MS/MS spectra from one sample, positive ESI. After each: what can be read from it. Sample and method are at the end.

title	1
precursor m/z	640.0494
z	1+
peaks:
531.2408 72
508.0098 19
447.8000 35
447.7398 104
410.0451 107
388.7357 34
367.1841 67
346.1291 50 [C12H21N5O5P+]
299.8176 32
295.9541 16
237.0304 32
201.1010 29
137.0638 154
136.8311 16
136.0631 999
135.1256 30
109.0742 41
109.0465 107
ID: Tentative composition C15H25N5O17P3+. A better scan would help confirm this. Estimated probability 0.72. Eluted at 13.3 min.
Ranked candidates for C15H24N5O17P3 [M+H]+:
- ADP-ribose 1''-phosphate, Nc1ncnc2c1ncn2C1OC(COP(=O)(O)OP(=O)(O)OCC2OC(OP(=O)(O)O)C(O)C2O)C(O)C1O 0.08
- ADP-ribose 2'-phosphate, Nc1ncnc2c1ncn2C1OC(COP(=O)(O)OP(=O)(O)OC2OC(CO)C(O)C2O)C(O)C1OP(=O)(O)O 0.04
- Nc1ncnc2c1ncn2C1OC(COP(=O)(O)OP(=O)(O)OCC2OC(O)C(O)C2O)C(O)C1OP(=O)(O)O 0.03
- none of these 0.85

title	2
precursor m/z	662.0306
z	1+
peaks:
482.7807 349
451.9912 325
433.9821 428
378.8773 281 [C4H2N2O13P3+]
352.0431 510
334.0377 694
332.8811 273
330.0598 714
314.9654 999
266.9397 912 [C2H4O13P+]
232.0827 462
218.9269 483
200.9333 501
198.9837 995
186.0790 282
158.0439 431
136.0673 934
119.0122 337
ID: Tentative composition C15H24N5NaO17P3+. A better scan would help confirm this. Estimated probability 0.69. Eluted at 3.8 min.
Ranked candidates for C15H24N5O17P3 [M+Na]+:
- ADP-ribose 1''-phosphate, Nc1ncnc2c1ncn2C1OC(COP(=O)(O)OP(=O)(O)OCC2OC(OP(=O)(O)O)C(O)C2O)C(O)C1O 0.08
- ADP-ribose 2'-phosphate, Nc1ncnc2c1ncn2C1OC(COP(=O)(O)OP(=O)(O)OC2OC(CO)C(O)C2O)C(O)C1OP(=O)(O)O 0.06
- Nc1ncnc2c1ncn2C1OC(COP(=O)(O)OP(=O)(O)OP(=O)(O)OCC2OC(O)C(O)C2O)C(O)C1O 0.04
- Nc1ncnc2c1ncn2C1OC(COP(=O)(O)OP(=O)(O)OCC2OC(O)C(O)C2O)C(O)C1OP(=O)(O)O 0.04
- Nc1ncnc2c1ncn2C1OC(COP(=O)(O)OP(=O)(O)OP(=O)(O)O)C(O)C1OC1OC(CO)C(O)C1O 0.03
- none of these 0.75

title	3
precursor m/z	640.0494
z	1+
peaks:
520.7704 14
476.1550 20
459.7005 30
456.0753 17
443.1087 22
428.0251 22
405.2031 18
405.1589 25
353.1245 13
352.7807 30
347.9841 46
200.1278 41
195.0747 30
175.1215 102
137.1484 12
137.0654 211
136.0627 999 [C5H6N5+]
116.0776 39
ID: Tentative composition C15H25N5O17P3+. A better scan would help confirm this. Estimated probability 0.59. Eluted at 14.5 min.

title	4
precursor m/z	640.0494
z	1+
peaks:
517.2830 72
484.3854 10
428.0149 48
414.1799 54
385.0201 34
336.1769 23
313.1352 11
243.8749 17
243.1328 19
232.2776 12
232.0858 117 [C8H15N3O3P+]
181.0726 16
175.9651 11
137.0666 209
136.9467 41
136.8561 27
136.1534 24
136.0624 999 [C5H6N5+]
ID: Tentative composition C15H25N5O17P3+. Estimated probability 0.53. Eluted at 14.8 min.
Ranked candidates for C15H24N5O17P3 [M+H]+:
- ADP-ribose 1''-phosphate, Nc1ncnc2c1ncn2C1OC(COP(=O)(O)OP(=O)(O)OCC2OC(OP(=O)(O)O)C(O)C2O)C(O)C1O 0.17
- ADP-ribose 2'-phosphate, Nc1ncnc2c1ncn2C1OC(COP(=O)(O)OP(=O)(O)OC2OC(CO)C(O)C2O)C(O)C1OP(=O)(O)O 0.03
- none of these 0.80

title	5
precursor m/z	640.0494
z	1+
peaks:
530.8065 84
508.0124 47
483.1969 54
428.8157 26
428.3646 21
428.0291 60
420.4171 15
410.0228 82
392.1631 15
270.1101 21
235.1210 41 [C9H20N2O3P+]
139.9485 30
137.0596 182
136.0617 999
136.0080 18
135.9246 50
130.1010 113
109.9656 32
ID: [M+H]+ of C15H24N5O17P3; a weak lead is Nc1ncnc2c1ncn2C1OC(COP(=O)(O)OP(=O)(O)OCC(O)C(O)C(O)C=O)C(O)C1OP(=O)(O)O or something close to it. Likely class: Purine nucleotides. Estimated probability 0.52. Eluted at 14.8 min.
Ranked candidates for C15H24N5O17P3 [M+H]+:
- Nc1ncnc2c1ncn2C1OC(COP(=O)(O)OP(=O)(O)OCC(O)C(O)C(O)C=O)C(O)C1OP(=O)(O)O 0.06
- Nc1ncnc2c1ncn2C1OC(COP(=O)(O)OP(=O)(O)OCC2OC(O)C(O)C2O)C(O)C1OP(=O)(O)O 0.05
- ADP-ribose 2'-phosphate, Nc1ncnc2c1ncn2C1OC(COP(=O)(O)OP(=O)(O)OC2OC(CO)C(O)C2O)C(O)C1OP(=O)(O)O 0.03
- none of these 0.86

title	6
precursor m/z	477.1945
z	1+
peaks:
331.0953 131 [C11H17N5O5S+•]
314.1588 89
313.1691 94
312.1608 651
311.1478 150
303.0408 90
299.1145 212
286.1301 70
285.1295 102
284.1257 468
283.1219 999 [C17H17NO3+•]
282.1161 104
255.0969 138
254.0752 86 [C14H12N3S+]
240.0956 150
239.0963 169
136.0507 110 [C6H6N3O+]
101.0718 91 [C4H9N2O+]
ID: Tentative composition C21H29N6O5S+. Estimated probability 0.58. Eluted at 26.2 min.
Ranked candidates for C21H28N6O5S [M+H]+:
- CCCc1nc(C)c2c(=O)[nH]c(-c3cc(S(=O)(=O)NCCNC(C)=O)ccc3OCC)nn12 (in silico) 0.10
- none of these 0.90

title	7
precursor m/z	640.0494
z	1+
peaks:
630.4109 35
552.2136 30
532.1849 18
506.0563 158
461.2365 65
428.3701 51
428.0109 18
411.0446 75
411.0051 90
410.0143 73
358.0771 65 [C8H17N5O9P+]
308.9346 18
243.1438 77
137.1468 18
137.0616 144
136.8902 30
136.1385 20
136.0621 999 [C5H6N5+]
ID: Tentative composition C15H25N5O17P3+. A better scan would help confirm this. Estimated probability 0.71. Eluted at 14.4 min.

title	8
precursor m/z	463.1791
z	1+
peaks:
418.1556 101 [C19H24N5O4S+]
393.1172 68
365.0893 304
349.0600 72
347.1884 78
313.9549 55
311.1584 156
284.1233 144
283.1211 999
282.1104 70 [C12H16N3O5+]
256.1083 80
255.1258 215
254.8317 64
247.0033 51
166.0973 72 [C8H12N3O+]
165.1117 77
156.0559 61
136.0491 67
ID: Tentative composition C20H27N6O5S+. A better scan would help confirm this. Estimated probability 0.68. Eluted at 21.0 min.
Ranked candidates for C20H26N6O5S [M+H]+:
- CCCc1nc(C)c2c(=O)[nH]c(-c3cc(S(=O)(=O)NCCNC=O)ccc3OCC)nn12 (in silico) 0.12
- none of these 0.88

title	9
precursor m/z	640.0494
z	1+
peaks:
586.2579 16
465.1863 29
445.0956 23
429.0559 91 [C12H18N2O13P+]
428.0107 20
370.1614 83
330.1522 16
330.0508 77 [C9H18NO8P2+]
232.9226 46
176.9931 132 [C3H4N3O4P+•]
140.0619 27
137.1579 22
137.0710 188 [C7H9N2O+]
136.0636 999
129.1583 25
129.1005 77
110.1211 19
110.0676 148
ID: Tentative composition C15H25N5O17P3+. Estimated probability 0.51. Eluted at 15.5 min.
Ranked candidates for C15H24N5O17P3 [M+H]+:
- ADP-ribose 1''-phosphate, Nc1ncnc2c1ncn2C1OC(COP(=O)(O)OP(=O)(O)OCC2OC(OP(=O)(O)O)C(O)C2O)C(O)C1O 0.14
- ADP-ribose 2'-phosphate, Nc1ncnc2c1ncn2C1OC(COP(=O)(O)OP(=O)(O)OC2OC(CO)C(O)C2O)C(O)C1OP(=O)(O)O 0.05
- Nc1ncnc2c1ncn2C1OC(COP(=O)(O)OP(=O)(O)OCC(O)C(O)C(O)C=O)C(O)C1OP(=O)(O)O 0.03
- none of these 0.78

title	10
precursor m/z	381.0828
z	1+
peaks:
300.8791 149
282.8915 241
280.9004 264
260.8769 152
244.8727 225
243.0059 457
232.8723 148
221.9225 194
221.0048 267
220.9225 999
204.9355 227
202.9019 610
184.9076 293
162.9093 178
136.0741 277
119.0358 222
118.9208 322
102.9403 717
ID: Likely inorganic or metal-containing ion. Estimated probability 0.65. Eluted at 3.8 min.

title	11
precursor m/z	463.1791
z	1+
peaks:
365.0864 140
312.1527 81
311.1513 285
299.1151 194
286.1287 52
284.1218 317 [C16H18N3S+]
283.1227 999 [C12H19N4O2S+]
282.1125 87
278.1150 42 [C13H16N3O4+]
269.1284 69 [C8H21N4O4S+]
255.1261 113
254.0782 135 [C10H12N3O5+]
253.0741 49
239.0923 44
226.0837 49 [C9H12N3O4+]
208.0968 71 [C11H14NO3+]
166.0972 61 [C8H12N3O+]
121.0267 44
ID: Tentative composition C20H27N6O5S+. A better scan would help confirm this. Estimated probability 0.61. Eluted at 20.9 min.
Ranked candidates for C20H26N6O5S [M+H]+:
- CCCc1nc(C)c2c(=O)[nH]c(-c3cc(S(=O)(=O)NCCNC=O)ccc3OCC)nn12 (in silico) 0.11
- none of these 0.89

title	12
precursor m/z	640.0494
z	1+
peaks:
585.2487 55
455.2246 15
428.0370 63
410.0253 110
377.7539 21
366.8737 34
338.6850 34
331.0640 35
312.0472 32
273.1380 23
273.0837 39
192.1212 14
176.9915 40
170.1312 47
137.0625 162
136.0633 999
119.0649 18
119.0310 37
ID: [M+H]+ of C15H24N5O17P3; a weak lead is Nc1ncnc2c1ncn2C1OC(COP(=O)(O)OP(=O)(O)OCC(O)C(O)C(O)C=O)C(O)C1OP(=O)(O)O or something close to it. Likely class: Purine nucleotides. Estimated probability 0.52. Eluted at 15.7 min.
Ranked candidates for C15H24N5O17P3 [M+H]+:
- Nc1ncnc2c1ncn2C1OC(COP(=O)(O)OP(=O)(O)OCC(O)C(O)C(O)C=O)C(O)C1OP(=O)(O)O 0.07
- Nc1ncnc2c1ncn2C1OC(COP(=O)(O)OP(=O)(O)OCC2OC(O)C(O)C2O)C(O)C1OP(=O)(O)O 0.05
- ADP-ribose 2'-phosphate, Nc1ncnc2c1ncn2C1OC(COP(=O)(O)OP(=O)(O)OC2OC(CO)C(O)C2O)C(O)C1OP(=O)(O)O 0.03
- none of these 0.85

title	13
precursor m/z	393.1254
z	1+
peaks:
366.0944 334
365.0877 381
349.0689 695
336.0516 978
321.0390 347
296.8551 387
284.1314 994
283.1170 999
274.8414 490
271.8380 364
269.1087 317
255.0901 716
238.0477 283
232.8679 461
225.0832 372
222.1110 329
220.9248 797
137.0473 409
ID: Tentative composition C17H21N4O5S+. Eluted at 10.1 min.

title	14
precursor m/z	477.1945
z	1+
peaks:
349.0947 71
331.0850 84
313.1669 172
312.1602 556
311.1586 139 [C19H23N2S+]
299.1127 103
296.1242 83
285.1307 77
284.1243 365
283.1187 999 [C7H19N6O4S+]
282.1041 98 [C19H12N3+]
278.1089 138 [C12H16N5OS+]
267.1237 123
256.0865 97 [C9H14N5O2S+]
255.1297 210 [C13H21NO2S+•]
254.0792 190
227.0951 140 [C8H19O5S+]
166.0974 93 [C8H12N3O+]
ID: Tentative composition C21H29N6O5S+. Estimated probability 0.58. Eluted at 25.9 min.
Ranked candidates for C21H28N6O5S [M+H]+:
- CCCc1nc(C)c2c(=O)[nH]c(-c3cc(S(=O)(=O)NCCNC(C)=O)ccc3OCC)nn12 (in silico) 0.11
- CCOc1ccc(S(=O)(=O)N2CC[N+]([O-])(CC)CC2)cc1-c1nn2c(C)nc(C)c2c(=O)[nH]1 (in silico) 0.03
- none of these 0.86

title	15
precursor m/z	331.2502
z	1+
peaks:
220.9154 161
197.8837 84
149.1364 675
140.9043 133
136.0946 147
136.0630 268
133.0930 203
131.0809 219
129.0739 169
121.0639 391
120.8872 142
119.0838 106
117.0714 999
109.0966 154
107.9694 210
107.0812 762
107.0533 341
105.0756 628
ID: Tentative composition C18H35O5+. A better scan would help confirm this. Much of the strong signal is not assigned to this ion. Eluted at 25.4 min.

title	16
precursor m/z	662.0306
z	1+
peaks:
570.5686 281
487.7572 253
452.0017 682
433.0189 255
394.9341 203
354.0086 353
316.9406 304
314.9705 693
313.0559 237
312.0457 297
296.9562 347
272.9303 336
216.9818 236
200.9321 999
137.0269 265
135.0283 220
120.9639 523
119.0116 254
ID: Tentative composition C15H24N5NaO17P3+. Estimated probability 0.58. Eluted at 5.0 min.
Ranked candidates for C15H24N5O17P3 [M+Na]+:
- ADP-ribose 2'-phosphate, Nc1ncnc2c1ncn2C1OC(COP(=O)(O)OP(=O)(O)OC2OC(CO)C(O)C2O)C(O)C1OP(=O)(O)O 0.10
- ADP-ribose 1''-phosphate, Nc1ncnc2c1ncn2C1OC(COP(=O)(O)OP(=O)(O)OCC2OC(OP(=O)(O)O)C(O)C2O)C(O)C1O 0.10
- Nc1ncnc2c1ncn2C1OC(COP(=O)(O)OP(=O)(O)OCC2OC(O)C(O)C2O)C(O)C1OP(=O)(O)O 0.07
- Nc1ncnc2c1ncn2C1OC(COP(=O)(O)OP(=O)(O)OP(=O)(O)O)C(O)C1OC1OC(CO)C(O)C1O 0.05
- Nc1ncnc2c1ncn2C1OC(COP(=O)(O)OP(=O)(O)OP(=O)(O)OCC2OC(O)C(O)C2O)C(O)C1O 0.04
- none of these 0.64

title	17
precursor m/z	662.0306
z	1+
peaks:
451.9961 215
432.0014 189
381.7919 235
334.0457 390
316.9417 493
314.9656 999
312.0460 506
296.9550 455
266.9440 225 [C4H6NaO8P2+]
236.0509 319
232.0886 236
216.9854 999 [C4HN4O7+]
200.9354 411
198.9732 551 [C3H3O10+]
176.9954 380
136.0638 647
120.9640 218
119.0056 363
ID: Tentative composition C15H24N5NaO17P3+. Estimated probability 0.58. Eluted at 4.7 min.
Ranked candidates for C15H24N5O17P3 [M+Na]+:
- ADP-ribose 1''-phosphate, Nc1ncnc2c1ncn2C1OC(COP(=O)(O)OP(=O)(O)OCC2OC(OP(=O)(O)O)C(O)C2O)C(O)C1O 0.14
- ADP-ribose 2'-phosphate, Nc1ncnc2c1ncn2C1OC(COP(=O)(O)OP(=O)(O)OC2OC(CO)C(O)C2O)C(O)C1OP(=O)(O)O 0.10
- Nc1ncnc2c1ncn2C1OC(COP(=O)(O)OP(=O)(O)OCC2OC(O)C(O)C2O)C(O)C1OP(=O)(O)O 0.06
- Nc1ncnc2c1ncn2C1OC(COP(=O)(O)OP(=O)(O)OCC(O)C(O)C(O)C=O)C(O)C1OP(=O)(O)O 0.04
- Nc1ncnc2c1ncn2C1OC(COP(=O)(O)OP(=O)(O)O)C(O)C1OP(=O)(O)OCC1OC(O)C(O)C1O 0.03
- none of these 0.63

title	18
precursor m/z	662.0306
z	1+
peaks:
433.9846 141
432.0043 136
334.8907 186
334.0363 999
330.0605 212
318.8958 177
316.9373 160
314.9657 498
298.9203 164
298.8835 277
296.9529 302
232.0875 351
200.9348 428
198.9720 317
137.0609 136 [C8H9O2+]
136.0632 522
119.0124 136
107.0133 254
ID: Tentative composition C15H24N5NaO17P3+. Estimated probability 0.58. Eluted at 5.1 min.
Ranked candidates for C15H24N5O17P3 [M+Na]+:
- ADP-ribose 1''-phosphate, Nc1ncnc2c1ncn2C1OC(COP(=O)(O)OP(=O)(O)OCC2OC(OP(=O)(O)O)C(O)C2O)C(O)C1O 0.14
- ADP-ribose 2'-phosphate, Nc1ncnc2c1ncn2C1OC(COP(=O)(O)OP(=O)(O)OC2OC(CO)C(O)C2O)C(O)C1OP(=O)(O)O 0.09
- Nc1ncnc2c1ncn2C1OC(COP(=O)(O)OP(=O)(O)OCC2OC(O)C(O)C2O)C(O)C1OP(=O)(O)O 0.08
- Nc1ncnc2c1ncn2C1OC(COP(=O)(O)OP(=O)(O)OCC(O)C(O)C(O)C=O)C(O)C1OP(=O)(O)O 0.04
- none of these 0.65

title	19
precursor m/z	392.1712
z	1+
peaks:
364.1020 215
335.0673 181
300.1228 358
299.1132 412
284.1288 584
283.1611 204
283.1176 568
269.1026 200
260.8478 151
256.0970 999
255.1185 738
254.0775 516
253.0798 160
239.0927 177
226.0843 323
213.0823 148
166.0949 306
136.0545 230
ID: Tentative composition C20H26NO7+. Eluted at 20.8 min.

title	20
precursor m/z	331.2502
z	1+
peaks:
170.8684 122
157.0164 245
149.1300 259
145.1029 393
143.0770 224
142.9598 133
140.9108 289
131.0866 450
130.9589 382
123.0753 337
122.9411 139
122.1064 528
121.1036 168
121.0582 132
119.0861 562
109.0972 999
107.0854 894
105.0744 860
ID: Tentative composition C18H35O5+. This ion alone may not settle the call. Much of the strong signal is not assigned to this ion. Eluted at 22.8 min.

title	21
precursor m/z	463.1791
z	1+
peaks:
366.0976 76
365.0948 122 [C18H15N5O2S+•]
337.1768 46 [C17H25N2O5+]
312.1502 54
311.1481 152 [C12H19N6O4+]
299.1154 237 [C15H15N4O3+]
284.1241 415
283.1215 999
282.1201 50 [C11H16N5O4+]
271.1128 51 [C12H19N2O3S+]
269.1461 89
267.1159 48
256.1143 135 [C13H20O3S+•]
255.1236 123
254.0804 64
227.0903 80
225.0466 44
198.0918 82
ID: Tentative composition C20H27N6O5S+. A better scan would help confirm this. Estimated probability 0.70. Eluted at 20.9 min.
Ranked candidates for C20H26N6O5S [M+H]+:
- CCCc1nc(C)c2c(=O)[nH]c(-c3cc(S(=O)(=O)NCCNC=O)ccc3OCC)nn12 (in silico) 0.12
- none of these 0.88

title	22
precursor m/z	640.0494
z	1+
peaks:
509.0832 26
440.9863 32
428.0606 52
412.8762 38
412.1486 146
411.1382 44
331.0593 26
330.0466 59
280.1661 70 [C14H22N3O3+]
239.1244 39
239.0787 93 [C9H11N4O4+]
154.0569 26
152.0312 174
145.0243 162 [C4H5N2O4+]
137.0719 116 [C7H9N2O+]
136.1108 45
136.0621 999 [C5H6N5+]
125.0391 22
ID: Tentative composition C15H25N5O17P3+. A better scan would help confirm this. Estimated probability 0.74. Eluted at 15.3 min.
Ranked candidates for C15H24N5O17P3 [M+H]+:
- ADP-ribose 2'-phosphate, Nc1ncnc2c1ncn2C1OC(COP(=O)(O)OP(=O)(O)OC2OC(CO)C(O)C2O)C(O)C1OP(=O)(O)O 0.07
- Nc1ncnc2c1ncn2C1OC(COP(=O)(O)OP(=O)(O)OCC2OC(O)C(O)C2O)C(O)C1OP(=O)(O)O 0.05
- ADP-ribose 1''-phosphate, Nc1ncnc2c1ncn2C1OC(COP(=O)(O)OP(=O)(O)OCC2OC(OP(=O)(O)O)C(O)C2O)C(O)C1O 0.04
- Nc1ncnc2c1ncn2C1OC(COP(=O)(O)OP(=O)(O)OCC(O)C(O)C(O)C=O)C(O)C1OP(=O)(O)O 0.03
- none of these 0.81

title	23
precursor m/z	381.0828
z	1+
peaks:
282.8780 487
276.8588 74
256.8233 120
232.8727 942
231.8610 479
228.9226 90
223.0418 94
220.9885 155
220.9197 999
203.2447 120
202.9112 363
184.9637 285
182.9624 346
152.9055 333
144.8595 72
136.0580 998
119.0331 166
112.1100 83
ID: Likely inorganic or metal-containing ion. Estimated probability 0.65. Eluted at 3.5 min.

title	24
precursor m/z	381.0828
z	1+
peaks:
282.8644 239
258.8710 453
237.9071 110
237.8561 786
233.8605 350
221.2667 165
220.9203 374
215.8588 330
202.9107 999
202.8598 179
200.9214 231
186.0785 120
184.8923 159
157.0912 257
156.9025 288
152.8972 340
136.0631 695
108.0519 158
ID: Likely inorganic or metal-containing ion. Estimated probability 0.65. Eluted at 3.6 min.

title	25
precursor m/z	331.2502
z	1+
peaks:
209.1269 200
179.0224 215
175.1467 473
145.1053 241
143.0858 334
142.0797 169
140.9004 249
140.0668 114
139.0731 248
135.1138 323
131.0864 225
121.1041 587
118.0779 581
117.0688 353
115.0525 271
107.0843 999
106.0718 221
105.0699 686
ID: Tentative composition C18H35O5+. This ion alone may not settle the call. Eluted at 22.8 min.

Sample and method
Listed for the study as a whole: mouse, rat, dog, Homo sapiens
Acquired on: 6530 QTOF
Material: liver microsomes
Time: 4 hours
Study: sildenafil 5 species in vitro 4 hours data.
